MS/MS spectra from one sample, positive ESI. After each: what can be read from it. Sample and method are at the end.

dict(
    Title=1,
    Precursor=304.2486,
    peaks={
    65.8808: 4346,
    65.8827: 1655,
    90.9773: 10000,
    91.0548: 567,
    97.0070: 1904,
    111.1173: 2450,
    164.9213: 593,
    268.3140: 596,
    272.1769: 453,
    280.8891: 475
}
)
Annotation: The ion is C16H34NO4+. A better scan would help confirm this. Much of the strong signal is not assigned to this ion. The spectrum may be mixed. Elutes at 42 s. Collision energy 27.5.

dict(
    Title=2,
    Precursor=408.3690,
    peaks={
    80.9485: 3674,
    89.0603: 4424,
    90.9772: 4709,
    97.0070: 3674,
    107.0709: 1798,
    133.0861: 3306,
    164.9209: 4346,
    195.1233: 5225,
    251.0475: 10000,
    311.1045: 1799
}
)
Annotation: Best ion formula, uncertain: C22H50NO5+. The call may need more than this one scan. Much of the strong signal is not assigned to this ion. The spectrum may be mixed. Elutes at 42 s. Collision energy 27.5.

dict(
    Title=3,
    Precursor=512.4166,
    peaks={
    69.0675: 1588,
    80.9426: 1625,
    89.0604: (10000, "C4H9O2+"),
    97.0069: 4570,
    98.0457: 1555,
    112.8990: 1697,
    133.0862: (7280, "C6H13O3+"),
    239.1259: 2040,
    352.2416: 1774,
    381.9786: 1752
}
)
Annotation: Likely formula C26H54O8 ([M+NH4]+, ion C26H58NO8+). Confidence 0.74. Elutes at 43 s. Collision energy 27.5.
Chance of each structure for C26H54O8 [M+NH4]+: Dodecylheptaglycol, CCCCCCCCCCCCOCCOCCOCCOCCOCCOCCOCCO (46%); CCCCCCOCCOCCOCCOCCOCCOCCOCCOCCCCCC (6%); CCCCCCCOCCOCCOCCOCCOCCOCCOCCOCCCCC (5%); other (43%)

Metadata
Organism: Homo sapiens
Mass spectrometer: Thermo Q Exactive Orbitrap
Extract: hexane phase
Method: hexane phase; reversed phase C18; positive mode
Time: day 19
Strain: TERT-hWA
Treatment: adipogenic differentiation cocktail
Material: Adipocyte spheroids
Title: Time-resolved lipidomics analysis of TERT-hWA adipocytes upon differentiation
